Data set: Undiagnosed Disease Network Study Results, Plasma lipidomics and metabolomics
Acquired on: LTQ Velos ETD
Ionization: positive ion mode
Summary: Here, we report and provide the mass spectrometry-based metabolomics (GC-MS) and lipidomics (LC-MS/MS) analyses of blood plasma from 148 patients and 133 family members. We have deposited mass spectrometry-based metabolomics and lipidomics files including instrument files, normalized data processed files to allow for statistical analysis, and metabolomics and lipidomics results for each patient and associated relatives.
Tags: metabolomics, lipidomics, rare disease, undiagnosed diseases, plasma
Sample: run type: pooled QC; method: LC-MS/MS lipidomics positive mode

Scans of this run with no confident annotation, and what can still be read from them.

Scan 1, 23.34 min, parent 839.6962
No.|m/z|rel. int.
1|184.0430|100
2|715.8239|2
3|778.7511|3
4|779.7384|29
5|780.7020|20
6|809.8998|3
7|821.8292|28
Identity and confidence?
Ion C49H96N2O6P+, likely [M+H]+ of C49H95N2O6P; structure open. This scan alone may not settle the call. Confidence 0.86.

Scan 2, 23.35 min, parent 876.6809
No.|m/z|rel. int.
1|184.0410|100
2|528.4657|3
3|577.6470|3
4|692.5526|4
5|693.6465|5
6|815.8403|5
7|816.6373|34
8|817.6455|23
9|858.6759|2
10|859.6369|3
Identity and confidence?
Ion formula probably C52H95NO7P+. This scan alone may not settle the call.

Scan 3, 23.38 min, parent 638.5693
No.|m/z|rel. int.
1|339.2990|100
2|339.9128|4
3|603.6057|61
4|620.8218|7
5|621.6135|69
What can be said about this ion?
Likely inorganic or metal-containing ion. Confidence 0.80.

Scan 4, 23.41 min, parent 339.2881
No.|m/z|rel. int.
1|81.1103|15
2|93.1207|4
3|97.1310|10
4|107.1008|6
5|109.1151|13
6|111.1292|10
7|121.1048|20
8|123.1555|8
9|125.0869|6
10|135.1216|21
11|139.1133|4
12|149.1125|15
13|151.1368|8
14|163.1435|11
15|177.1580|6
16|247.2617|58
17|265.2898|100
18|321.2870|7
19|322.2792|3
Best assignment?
Ion formula probably C21H39O3+.

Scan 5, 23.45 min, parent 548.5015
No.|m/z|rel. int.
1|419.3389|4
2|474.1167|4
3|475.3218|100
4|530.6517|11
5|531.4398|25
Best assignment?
Composition C35H66NO3+; not identified further. This scan alone may not settle the call. Some main peaks are unassigned, so the spectrum may be mixed.

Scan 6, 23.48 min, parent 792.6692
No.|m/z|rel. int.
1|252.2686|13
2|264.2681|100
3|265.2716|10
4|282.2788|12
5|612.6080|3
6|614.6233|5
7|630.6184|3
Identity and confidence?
Likely the lipid HexCer 42:2;O2 (C48H91NO8, [M+H-H2O]+). Confidence 0.82.

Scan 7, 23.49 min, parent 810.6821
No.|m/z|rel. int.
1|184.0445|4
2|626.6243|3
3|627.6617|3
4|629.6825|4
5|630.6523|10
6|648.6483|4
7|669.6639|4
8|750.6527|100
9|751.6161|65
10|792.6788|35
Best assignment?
Ion formula probably C48H92NO8+. This scan alone may not settle the call. Some main peaks are unassigned, so the spectrum may be mixed.

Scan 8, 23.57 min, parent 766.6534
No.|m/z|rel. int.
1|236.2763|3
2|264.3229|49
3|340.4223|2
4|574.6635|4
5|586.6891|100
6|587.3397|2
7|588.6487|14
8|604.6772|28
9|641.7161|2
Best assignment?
Composition C46H88NO7+; not identified further. This scan alone may not settle the call. Some main peaks are unassigned, so the spectrum may be mixed.

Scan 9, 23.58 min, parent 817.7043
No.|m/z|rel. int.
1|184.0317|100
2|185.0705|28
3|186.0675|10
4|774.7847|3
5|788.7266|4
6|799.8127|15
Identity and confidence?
Tentatively the lipid SM 42:1;O2 (C47H95N2O6P, [M+H]+). What was isolated is the M+2 isotope of that ion. Confidence 0.61.

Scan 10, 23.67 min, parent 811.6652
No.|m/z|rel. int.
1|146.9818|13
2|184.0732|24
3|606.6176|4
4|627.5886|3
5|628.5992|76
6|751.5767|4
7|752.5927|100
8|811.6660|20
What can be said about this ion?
Likely the lipid SM 40:0;O2 (C45H93N2O6P, [M+Na]+). Confidence 0.77.

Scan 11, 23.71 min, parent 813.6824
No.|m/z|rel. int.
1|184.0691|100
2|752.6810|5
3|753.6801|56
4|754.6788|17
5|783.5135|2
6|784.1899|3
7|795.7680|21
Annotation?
Ion formula probably C47H94N2O6P+.

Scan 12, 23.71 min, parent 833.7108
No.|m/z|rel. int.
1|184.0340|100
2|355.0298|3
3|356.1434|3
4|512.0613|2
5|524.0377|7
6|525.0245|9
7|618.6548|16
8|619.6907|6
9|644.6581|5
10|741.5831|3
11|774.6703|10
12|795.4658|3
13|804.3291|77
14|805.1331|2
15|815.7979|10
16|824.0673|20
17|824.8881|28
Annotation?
Ion formula probably C47H98N2O7P+. This scan alone may not settle the call.

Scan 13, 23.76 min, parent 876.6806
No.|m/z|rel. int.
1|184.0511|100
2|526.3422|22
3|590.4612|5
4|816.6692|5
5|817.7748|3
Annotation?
Ion C52H95NO7P+, likely [M+H]+ of C52H94NO7P; structure open. This scan alone may not settle the call. Confidence 0.75.

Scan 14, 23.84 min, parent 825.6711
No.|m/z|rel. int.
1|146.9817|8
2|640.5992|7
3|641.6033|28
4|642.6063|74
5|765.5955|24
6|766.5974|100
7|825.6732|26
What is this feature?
Tentatively the lipid SM 41:1;O2 (C46H93N2O6P, [M+Na]+). What was isolated is the M+2 isotope of that ion. Confidence 0.59.

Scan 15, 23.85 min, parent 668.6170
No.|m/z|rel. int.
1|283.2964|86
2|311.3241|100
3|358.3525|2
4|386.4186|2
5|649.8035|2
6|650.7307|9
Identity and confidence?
Ion formula probably C41H82NO5+. This scan alone may not settle the call. Some main peaks are unassigned, so the spectrum may be mixed.

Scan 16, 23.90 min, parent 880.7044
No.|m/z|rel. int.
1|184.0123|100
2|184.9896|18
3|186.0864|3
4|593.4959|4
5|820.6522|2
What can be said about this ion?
Ion formula probably C52H97NO7P+. What was isolated is the M+2 isotope of that ion. Confidence 0.63.
